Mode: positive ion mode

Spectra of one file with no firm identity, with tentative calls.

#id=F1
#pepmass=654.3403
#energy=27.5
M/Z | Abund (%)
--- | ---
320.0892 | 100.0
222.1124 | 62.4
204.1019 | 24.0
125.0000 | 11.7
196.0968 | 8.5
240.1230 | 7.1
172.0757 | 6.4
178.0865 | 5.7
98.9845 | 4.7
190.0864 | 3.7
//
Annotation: Candidate ion formulas, none certain: C33H53NO10P+ (score 0.77, explains 95%); C38H49NNaO7+ (score 0.10, explains 92%). Under C33H53NO10P+: assigned ions: 320.0892 C12H19NO7P+, 240.1230 C12H18NO4+, 222.1124 C12H16NO3+, 204.1019 C12H14NO2+, 196.0968 C10H14NO3+, 178.0865 C10H12NO2+, 172.0757 C11H10NO+, 125.0000 C2H6O4P+, 98.9845 H4O4P+.

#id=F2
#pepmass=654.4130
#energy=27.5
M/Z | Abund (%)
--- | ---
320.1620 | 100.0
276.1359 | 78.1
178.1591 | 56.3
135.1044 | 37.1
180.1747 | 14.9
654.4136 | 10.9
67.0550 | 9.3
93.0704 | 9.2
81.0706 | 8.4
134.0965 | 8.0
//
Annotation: Candidate ion formulas, none certain: C35H61NO8P+ (score 0.87, explains 89%). If right, neutral C35H60NO8P, [M+H]+. Under C35H61NO8P+: main product ions: 320.1620 C14H27NO5P+, 276.1359 C12H23NO4P+, 180.1747 C12H22N+, 178.1591 C12H20N+, 134.0965 C9H12N+, 93.0704 C7H9+, 81.0706 C6H9+, 67.0550 C5H7+.

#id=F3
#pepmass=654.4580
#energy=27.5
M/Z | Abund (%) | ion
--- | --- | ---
291.1953 | 100.0 | C18H27O3+
81.0705 | 36.2 | C6H9+
273.1850 | 20.1 | C18H25O2+
79.0550 | 18.6 | C6H7+
67.0550 | 17.8 | C5H7+
275.2009 | 15.3 | C18H27O2+
119.0859 | 14.4 | C9H11+
93.0704 | 14.1 | C7H9+
91.0547 | 13.4 | C7H7+
97.1018 | 12.9 | C7H13+
//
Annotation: C36H64NO9+; most likely C36H60O9 as [M+NH4]+. No structure assigned. (p = 0.84)

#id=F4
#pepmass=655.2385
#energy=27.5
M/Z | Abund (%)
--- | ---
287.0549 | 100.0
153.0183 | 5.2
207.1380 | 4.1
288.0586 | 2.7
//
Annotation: Candidate ion formulas, none certain: C34H39O13+ (score 0.83, explains 89%). If right, neutral C34H38O13, [M+H]+. Under C34H39O13+: fragments: 287.0549 C15H11O6+, 207.1380 C13H19O2+, 153.0183 C7H5O4+.

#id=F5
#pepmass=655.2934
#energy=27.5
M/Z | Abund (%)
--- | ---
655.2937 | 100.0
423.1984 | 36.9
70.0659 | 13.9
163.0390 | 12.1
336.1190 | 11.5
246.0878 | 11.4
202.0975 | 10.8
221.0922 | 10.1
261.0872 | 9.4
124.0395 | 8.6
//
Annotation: Low-mass fragments fit 124.0395 C6H6NO2+.

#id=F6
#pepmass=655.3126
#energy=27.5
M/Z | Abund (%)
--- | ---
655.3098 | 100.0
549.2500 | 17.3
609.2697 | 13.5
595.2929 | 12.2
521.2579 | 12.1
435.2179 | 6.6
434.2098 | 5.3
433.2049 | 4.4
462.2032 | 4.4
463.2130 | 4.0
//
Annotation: Neutral losses: C2H4O2 to 595.2929.

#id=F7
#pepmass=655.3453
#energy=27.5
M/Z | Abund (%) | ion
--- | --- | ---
655.3448 | 100.0 | precursor
611.3558 | 2.2 | C34H52NaO8+ loss of CO2
393.1889 | 0.8 | C19H30NaO7+
457.3296 | 0.5 | C27H46NaO4+
593.3419 | 0.5 | 
//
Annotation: C35H52NaO10+; most likely C35H52O10 as [M+Na]+. No structure assigned. (p = 0.78)

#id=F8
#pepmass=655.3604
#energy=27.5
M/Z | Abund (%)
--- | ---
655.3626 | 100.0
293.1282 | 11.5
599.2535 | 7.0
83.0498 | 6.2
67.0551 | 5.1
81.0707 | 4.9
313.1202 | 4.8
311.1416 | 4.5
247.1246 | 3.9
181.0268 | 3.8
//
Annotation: No annotation.

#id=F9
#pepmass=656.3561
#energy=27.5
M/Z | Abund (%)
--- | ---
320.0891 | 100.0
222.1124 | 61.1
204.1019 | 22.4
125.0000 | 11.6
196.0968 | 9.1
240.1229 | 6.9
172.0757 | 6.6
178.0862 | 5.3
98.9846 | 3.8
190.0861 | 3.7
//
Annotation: Candidate ion formulas, none certain: C33H55NO10P+ (score 0.88, explains 97%). Under C33H55NO10P+: assigned ions: 320.0891 C12H19NO7P+, 240.1229 C12H18NO4+, 222.1124 C12H16NO3+, 204.1019 C12H14NO2+, 196.0968 C10H14NO3+, 178.0862 C10H12NO2+, 172.0757 C11H10NO+, 125.0000 C2H6O4P+.

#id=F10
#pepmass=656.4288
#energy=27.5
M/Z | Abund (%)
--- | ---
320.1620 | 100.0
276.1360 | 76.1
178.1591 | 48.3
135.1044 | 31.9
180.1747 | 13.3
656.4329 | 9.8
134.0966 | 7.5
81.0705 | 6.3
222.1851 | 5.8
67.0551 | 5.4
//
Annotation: Low-mass fragments fit 134.0966 C9H12N+.

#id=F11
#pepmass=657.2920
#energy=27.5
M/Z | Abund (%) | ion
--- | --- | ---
625.2655 | 100.0 | C35H37N4O7+ loss of CH4O
613.3007 | 63.3 | 
597.2706 | 40.9 | C34H37N4O6+ loss of C2H4O2
423.2194 | 20.6 | C27H27N4O+
581.2745 | 18.3 | 
537.2469 | 17.8 | C29H35N3O7+•
508.2510 | 17.1 | 
511.2689 | 13.8 | 
509.2596 | 13.5 | 
510.2638 | 12.8 | 
//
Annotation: C36H41N4O8+; most likely C36H40N4O8 as [M+H]+. No structure assigned. (p = 0.90)

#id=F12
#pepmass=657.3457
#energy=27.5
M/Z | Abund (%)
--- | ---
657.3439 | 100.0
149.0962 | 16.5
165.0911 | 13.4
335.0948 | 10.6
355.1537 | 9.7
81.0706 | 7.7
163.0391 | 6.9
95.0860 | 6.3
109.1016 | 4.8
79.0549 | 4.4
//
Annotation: Low-mass fragments fit 149.0962 C10H13O+, 109.1016 C8H13+, 95.0860 C7H11+. Candidate ion formulas, none certain: C31H54NaO13+ (score 0.41, explains 82%).

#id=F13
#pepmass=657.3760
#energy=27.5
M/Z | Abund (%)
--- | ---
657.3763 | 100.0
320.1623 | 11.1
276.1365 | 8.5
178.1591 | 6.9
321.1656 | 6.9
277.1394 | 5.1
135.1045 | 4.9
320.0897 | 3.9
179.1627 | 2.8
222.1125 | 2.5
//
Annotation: No confident match or formula.

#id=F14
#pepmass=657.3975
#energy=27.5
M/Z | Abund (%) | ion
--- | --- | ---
333.2035 | 100.0 | C18H30NaO4+
347.1832 | 32.7 | C18H28NaO5+
301.1407 | 14.6 | C16H22NaO4+
334.2072 | 2.8 | 
347.2251 | 2.4 | 
347.1424 | 2.3 | 
//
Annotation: Ion formula probably C36H58NaO9+. (p = 0.83)

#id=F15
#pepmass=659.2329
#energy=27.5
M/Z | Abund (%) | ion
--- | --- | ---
497.1804 | 100.0 | C27H29O9+
479.1700 | 58.0 | C27H27O8+
286.0470 | 48.3 | C15H10O6+•
287.0546 | 21.1 | 
258.0522 | 18.1 | C14H10O5+•
257.0442 | 17.5 | C14H9O5+
153.0183 | 9.5 | C7H5O4+
498.1833 | 5.9 | 
311.0552 | 5.0 | C17H11O6+
461.1593 | 4.5 | C27H25O7+
//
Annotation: C33H39O14+; most likely C33H38O14 as [M+H]+. No structure assigned. (p = 0.81)

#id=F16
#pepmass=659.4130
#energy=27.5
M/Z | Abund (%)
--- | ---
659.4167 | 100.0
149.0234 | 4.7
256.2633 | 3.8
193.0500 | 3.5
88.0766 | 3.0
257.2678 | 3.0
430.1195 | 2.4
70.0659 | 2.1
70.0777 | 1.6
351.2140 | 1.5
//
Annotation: No confident match or formula.

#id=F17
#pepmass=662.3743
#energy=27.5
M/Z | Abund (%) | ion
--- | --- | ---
153.0182 | 100.0 | C7H5O4+
303.2318 | 82.0 | C20H31O2+
85.0290 | 63.0 | C4H5O2+
257.2263 | 54.0 | C19H29+
247.1693 | 45.7 | C16H23O2+
193.1224 | 43.4 | C12H17O2+
147.1168 | 36.4 | C11H15+
81.0706 | 29.5 | C6H9+
201.1637 | 28.9 | C15H21+
154.0216 | 27.4 | 
//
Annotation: Ion formula probably C32H56NO13+. (p = 0.60)

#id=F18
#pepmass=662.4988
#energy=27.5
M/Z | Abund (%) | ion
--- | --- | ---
81.0706 | 100.0 | C6H9+
335.2578 | 95.6 | C21H35O3+
67.0551 | 93.4 | C5H7+
93.0706 | 69.5 | C7H9+
79.0549 | 66.6 | C6H7+
529.3890 | 55.1 | C33H53O5+
95.0861 | 54.0 | C7H11+
91.0548 | 47.9 | C7H7+
107.0860 | 38.6 | C8H11+
121.1014 | 33.7 | C9H13+
//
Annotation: Ion formula probably C39H68NO7+. (p = 0.59)

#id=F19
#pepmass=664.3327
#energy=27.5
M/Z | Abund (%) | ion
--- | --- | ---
163.0390 | 100.0 | C9H7O3+
135.0442 | 18.4 | C8H7O2+
145.0284 | 11.7 | C9H5O2+
89.0392 | 7.7 | C7H5+
117.0339 | 7.1 | C8H5O+
275.2008 | 6.8 | C18H27O2+
293.2115 | 3.5 | 
611.2861 | 3.5 | 
81.0706 | 3.4 | 
107.0495 | 2.8 | 
//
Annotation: Ion formula probably C34H50NO12+. (p = 0.84)

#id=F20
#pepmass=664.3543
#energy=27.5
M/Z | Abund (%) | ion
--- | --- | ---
81.0342 | 100.0 | C5H5O+
91.0548 | 90.0 | C7H7+
119.0858 | 83.2 | C9H11+
467.2639 | 72.6 | C25H39O8+
211.1327 | 66.5 | C12H19O3+
285.1695 | 64.7 | C15H25O5+
257.1382 | 44.7 | C13H21O5+
67.0550 | 41.6 | C5H7+
193.1223 | 41.6 | C12H17O2+
93.0704 | 38.0 | C7H9+
//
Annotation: Tentatively the lipid MGDG 22:4;O4 (C31H50O14, [M+NH4]+). (p = 0.73)

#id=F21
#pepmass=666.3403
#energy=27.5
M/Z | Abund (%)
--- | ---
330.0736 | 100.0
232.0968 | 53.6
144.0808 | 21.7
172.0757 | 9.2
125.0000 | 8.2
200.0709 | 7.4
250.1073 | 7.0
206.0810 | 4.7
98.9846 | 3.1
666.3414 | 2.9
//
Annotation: Candidate ion formulas, none certain: C34H53NO10P+ (score 0.85, explains 97%). If right, neutral C34H52NO10P, [M+H]+. Under C34H53NO10P+: peaks explained: 330.0736 C13H17NO7P+, 250.1073 C13H16NO4+, 232.0968 C13H14NO3+, 206.0810 C11H12NO3+, 200.0709 C12H10NO2+, 172.0757 C11H10NO+, 144.0808 C10H10N+, 125.0000 C2H6O4P+.

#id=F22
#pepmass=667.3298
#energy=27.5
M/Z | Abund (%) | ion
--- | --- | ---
667.3301 | 100.0 | precursor
347.0947 | 44.4 | C12H20NaO10+
95.0863 | 2.8 | C7H11+
259.0792 | 2.1 | C9H16NaO7+
81.0706 | 2.0 | C6H9+
203.0535 | 1.9 | C6H12NaO6+
85.0292 | 1.8 | C4H5O2+
107.0860 | 1.6 | 
79.0551 | 1.5 | 
119.0861 | 1.4 | 
//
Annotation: C32H52NaO13+; most likely C32H52O13 as [M+Na]+. No structure assigned. (p = 0.74).
Chance of each structure for C32H52O13 [M+Na]+: Virescenoside r, C=CC1(C)CCC2C(=CCC3C2(C)CC(O)C(O)C3(C)COC2OC(COC3OC(CO)C(O)C(O)C3O)C(O)C(O)C2O)C1, p=0.14 | something else, p=0.86

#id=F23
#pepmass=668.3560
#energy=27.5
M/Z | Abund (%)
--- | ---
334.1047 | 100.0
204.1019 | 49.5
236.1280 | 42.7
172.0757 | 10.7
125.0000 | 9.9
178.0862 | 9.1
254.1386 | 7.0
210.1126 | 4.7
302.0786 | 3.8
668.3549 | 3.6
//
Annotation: Candidate ion formulas, none certain: C34H55NO10P+ (score 0.87, explains 98%). If right, neutral C34H54NO10P, [M+H]+. Under C34H55NO10P+: peaks explained: 334.1047 C13H21NO7P+, 254.1386 C13H20NO4+, 236.1280 C13H18NO3+, 210.1126 C11H16NO3+, 204.1019 C12H14NO2+, 178.0862 C10H12NO2+, 172.0757 C11H10NO+, 125.0000 C2H6O4P+.

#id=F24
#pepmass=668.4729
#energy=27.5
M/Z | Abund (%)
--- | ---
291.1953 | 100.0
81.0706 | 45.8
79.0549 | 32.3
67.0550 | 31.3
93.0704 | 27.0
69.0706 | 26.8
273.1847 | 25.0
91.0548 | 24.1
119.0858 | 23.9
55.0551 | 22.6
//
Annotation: Low-mass fragments fit 119.0858 C9H11+, 93.0704 C7H9+, 91.0548 C7H7+.

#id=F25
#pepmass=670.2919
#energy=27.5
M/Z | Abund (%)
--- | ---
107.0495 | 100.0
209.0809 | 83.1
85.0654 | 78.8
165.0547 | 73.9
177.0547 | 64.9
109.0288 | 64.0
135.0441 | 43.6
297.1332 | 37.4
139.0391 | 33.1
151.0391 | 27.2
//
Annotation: Low-mass fragments fit 139.0391 C7H7O3+, 109.0288 C6H5O2+, 107.0495 C7H7O+, 85.0654 C5H9O+.

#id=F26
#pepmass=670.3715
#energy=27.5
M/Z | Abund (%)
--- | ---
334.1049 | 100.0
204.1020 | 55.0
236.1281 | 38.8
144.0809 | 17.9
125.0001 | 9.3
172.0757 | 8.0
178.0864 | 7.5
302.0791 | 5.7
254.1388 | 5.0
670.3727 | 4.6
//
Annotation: Candidate ion formulas, none certain: C34H57NO10P+ (score 0.86, explains 96%). Under C34H57NO10P+: assigned ions: 334.1049 C13H21NO7P+, 302.0791 C12H17NO6P+, 254.1388 C13H20NO4+, 236.1281 C13H18NO3+, 204.1020 C12H14NO2+, 178.0864 C10H12NO2+, 172.0757 C11H10NO+, 144.0809 C10H10N+, 125.0001 C2H6O4P+.

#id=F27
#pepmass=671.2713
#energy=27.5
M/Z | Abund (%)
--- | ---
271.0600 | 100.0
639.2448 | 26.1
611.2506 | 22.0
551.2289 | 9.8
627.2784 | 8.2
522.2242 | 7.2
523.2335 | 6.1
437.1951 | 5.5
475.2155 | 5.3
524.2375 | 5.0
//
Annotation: Neutral losses: C2H4O2 to 611.2506. Candidate ion formulas, none certain: C36H39N4O9+ (score 0.20, explains 91%).

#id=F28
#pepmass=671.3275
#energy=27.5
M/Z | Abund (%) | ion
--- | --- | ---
163.0390 | 100.0 | C9H7O3+
181.0495 | 70.0 | C9H9O4+
123.1171 | 32.6 | C9H15+
109.1016 | 29.0 | C8H13+
179.1795 | 23.0 | C13H23+
95.0860 | 21.7 | C7H11+
81.0705 | 17.0 | C6H9+
197.1900 | 16.5 | C13H25O+
85.0290 | 16.0 | C4H5O2+
137.1326 | 11.5 | C10H17+
//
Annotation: Ion formula probably C33H51O14+. (p = 0.64)

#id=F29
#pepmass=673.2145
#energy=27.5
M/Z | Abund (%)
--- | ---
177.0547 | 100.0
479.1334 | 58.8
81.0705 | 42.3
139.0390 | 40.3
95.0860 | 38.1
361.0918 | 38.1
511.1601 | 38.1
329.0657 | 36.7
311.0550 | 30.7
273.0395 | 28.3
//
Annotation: Low-mass fragments fit 139.0390 C7H7O3+, 95.0860 C7H11+, 81.0705 C6H9+. Candidate ion formulas, none certain: C33H37O15+ (score 0.23, explains 92%).

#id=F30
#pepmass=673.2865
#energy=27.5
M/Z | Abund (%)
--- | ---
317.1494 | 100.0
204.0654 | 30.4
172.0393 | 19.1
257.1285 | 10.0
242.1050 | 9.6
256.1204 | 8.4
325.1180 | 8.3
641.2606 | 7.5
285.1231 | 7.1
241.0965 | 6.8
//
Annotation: No confident match or formula.

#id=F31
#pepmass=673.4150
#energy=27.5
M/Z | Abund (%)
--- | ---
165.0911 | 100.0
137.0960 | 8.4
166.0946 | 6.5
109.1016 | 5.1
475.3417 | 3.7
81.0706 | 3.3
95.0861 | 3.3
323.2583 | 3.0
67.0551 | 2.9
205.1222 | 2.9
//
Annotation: Candidate ion formulas, none certain: C35H61O12+ (score 0.70, explains 68%). If right, neutral C35H60O12, [M+H]+. Under C35H61O12+: peaks explained: 165.0911 C10H13O2+, 137.0960 C9H13O+, 109.1016 C8H13+.

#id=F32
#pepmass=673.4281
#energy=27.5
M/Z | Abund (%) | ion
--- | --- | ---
673.4280 | 100.0 | precursor
513.2829 | 11.6 | C28H42NaO7+
529.3143 | 3.2 | C29H46NaO7+
349.1984 | 3.1 | C18H30NaO5+
331.1879 | 3.0 | C18H28NaO4+
655.3851 | 2.1 | 
339.1914 | 1.8 | 
69.0705 | 1.7 | C5H9+
429.2245 | 1.6 | C23H34NaO6+
365.2295 | 1.5 | C19H34NaO5+
//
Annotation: Ion formula probably C37H62NaO9+. (p = 0.64)

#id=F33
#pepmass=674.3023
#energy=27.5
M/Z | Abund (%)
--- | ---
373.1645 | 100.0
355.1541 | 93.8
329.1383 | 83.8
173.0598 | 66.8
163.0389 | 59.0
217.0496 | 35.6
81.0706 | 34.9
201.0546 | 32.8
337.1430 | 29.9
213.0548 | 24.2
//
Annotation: Unassigned.

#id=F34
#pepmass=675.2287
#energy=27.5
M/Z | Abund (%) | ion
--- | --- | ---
287.0547 | 100.0 | C15H11O6+
153.0181 | 5.0 | C7H5O4+
288.0580 | 3.0 | 
//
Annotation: Ion formula probably C33H39O15+. (p = 0.51)
